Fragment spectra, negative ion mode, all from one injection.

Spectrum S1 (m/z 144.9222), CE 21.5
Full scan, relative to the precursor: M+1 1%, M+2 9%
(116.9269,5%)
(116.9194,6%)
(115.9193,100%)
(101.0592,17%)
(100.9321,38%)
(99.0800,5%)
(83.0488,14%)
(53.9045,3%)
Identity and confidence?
Reads as inorganic or metal-containing ion. Confidence 0.80. Retention 12.9 min.

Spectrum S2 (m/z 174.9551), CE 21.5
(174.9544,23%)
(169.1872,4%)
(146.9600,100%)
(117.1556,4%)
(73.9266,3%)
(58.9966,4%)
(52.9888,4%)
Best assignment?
Reads as inorganic or metal-containing ion. Confidence 0.65. Retention 12.7 min.

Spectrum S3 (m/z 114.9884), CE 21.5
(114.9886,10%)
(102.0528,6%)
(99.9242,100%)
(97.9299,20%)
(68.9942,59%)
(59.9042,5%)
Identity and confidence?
Reads as inorganic or metal-containing ion. A better scan would help confirm this. Confidence 0.78. The spectrum may be mixed. Retention 12.8 min.

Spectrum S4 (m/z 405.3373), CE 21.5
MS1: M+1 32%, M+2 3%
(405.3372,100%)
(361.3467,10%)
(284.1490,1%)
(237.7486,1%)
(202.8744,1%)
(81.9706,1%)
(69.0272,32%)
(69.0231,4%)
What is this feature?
Ion formula C26H45O3-; adduct and structure open. A better scan would help confirm this. Retention 12.7 min.

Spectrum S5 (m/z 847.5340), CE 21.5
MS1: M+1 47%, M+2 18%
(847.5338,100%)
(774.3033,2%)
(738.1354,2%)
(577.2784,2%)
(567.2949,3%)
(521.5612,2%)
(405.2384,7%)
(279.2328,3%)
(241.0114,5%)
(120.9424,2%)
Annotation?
Ion formula C44H80O13P-; adduct and structure open. A better scan would help confirm this. Retention 12.7 min.

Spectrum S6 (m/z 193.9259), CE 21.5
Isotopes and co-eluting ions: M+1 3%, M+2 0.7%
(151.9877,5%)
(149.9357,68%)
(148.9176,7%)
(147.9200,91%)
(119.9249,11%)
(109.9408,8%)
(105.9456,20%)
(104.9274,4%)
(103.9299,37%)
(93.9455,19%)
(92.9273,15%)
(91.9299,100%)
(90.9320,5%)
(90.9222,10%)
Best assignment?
Reads as inorganic or metal-containing ion. Confidence 0.80. Retention 12.7 min.

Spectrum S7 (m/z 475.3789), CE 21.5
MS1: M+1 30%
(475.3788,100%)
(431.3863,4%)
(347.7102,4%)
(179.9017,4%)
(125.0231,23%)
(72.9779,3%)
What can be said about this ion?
Best ion formula, uncertain: C30H51O4-. A better scan would help confirm this. Retention 12.8 min.

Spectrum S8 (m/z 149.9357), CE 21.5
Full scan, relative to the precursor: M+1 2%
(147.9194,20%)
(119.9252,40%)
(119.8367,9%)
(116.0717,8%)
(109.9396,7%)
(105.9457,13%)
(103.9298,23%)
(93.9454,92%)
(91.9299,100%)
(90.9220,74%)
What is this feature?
Reads as inorganic or metal-containing ion. Confidence 0.80. Retention 12.8 min.

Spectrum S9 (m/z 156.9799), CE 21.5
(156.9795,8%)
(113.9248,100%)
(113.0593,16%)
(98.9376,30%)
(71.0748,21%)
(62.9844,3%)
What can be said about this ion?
Reads as inorganic or metal-containing ion. Confidence 0.80. Retention 12.8 min.

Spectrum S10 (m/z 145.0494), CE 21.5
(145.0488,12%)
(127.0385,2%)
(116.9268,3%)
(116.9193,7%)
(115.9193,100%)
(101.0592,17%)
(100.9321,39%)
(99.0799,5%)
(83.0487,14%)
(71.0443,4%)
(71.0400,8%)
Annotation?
Reads as inorganic or metal-containing ion. Confidence 0.80. The spectrum may be mixed. Retention 12.9 min.

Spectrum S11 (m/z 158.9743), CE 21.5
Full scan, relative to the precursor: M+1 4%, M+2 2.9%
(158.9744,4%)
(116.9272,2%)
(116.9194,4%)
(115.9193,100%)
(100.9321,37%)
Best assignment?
Reads as inorganic or metal-containing ion. Confidence 0.80. Retention 12.9 min.

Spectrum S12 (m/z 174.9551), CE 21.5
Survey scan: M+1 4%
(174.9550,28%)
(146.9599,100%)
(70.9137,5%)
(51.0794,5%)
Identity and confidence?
Reads as inorganic or metal-containing ion. A better scan would help confirm this. Confidence 0.78. Retention 12.9 min.

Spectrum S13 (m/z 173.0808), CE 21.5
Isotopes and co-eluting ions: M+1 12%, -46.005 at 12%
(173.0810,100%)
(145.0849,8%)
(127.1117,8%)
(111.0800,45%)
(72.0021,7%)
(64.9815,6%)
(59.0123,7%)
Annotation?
Reads as inorganic or metal-containing ion. A better scan would help confirm this. Confidence 0.78. Retention 12.8 min.

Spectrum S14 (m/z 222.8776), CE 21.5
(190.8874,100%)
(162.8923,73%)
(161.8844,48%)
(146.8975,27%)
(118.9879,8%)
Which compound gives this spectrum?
Reads as inorganic or metal-containing ion. Confidence 0.80. Retention 12.7 min.

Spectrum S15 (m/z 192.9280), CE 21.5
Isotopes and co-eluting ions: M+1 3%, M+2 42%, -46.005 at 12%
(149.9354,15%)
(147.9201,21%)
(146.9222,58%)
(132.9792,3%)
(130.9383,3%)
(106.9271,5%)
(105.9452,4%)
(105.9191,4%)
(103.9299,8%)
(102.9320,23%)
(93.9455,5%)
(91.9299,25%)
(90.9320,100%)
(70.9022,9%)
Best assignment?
Reads as inorganic or metal-containing ion. Confidence 0.80. Retention 12.7 min.

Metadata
Sample origin: Solanum lycopersicum
Acquired on: Thermo Q Exactive Plus Orbitrap
This injection: strain: Moneymaker; extract: isopropanol/chloroform/methanol lipid extraction; material: roots; method: C30 reversed phase, negative mode; treatment: hypoxia (48 h waterlogging); chromatography: Reversed phase; Thermo Accucore C30 (150 x 2.1mm,2.6um)
Study: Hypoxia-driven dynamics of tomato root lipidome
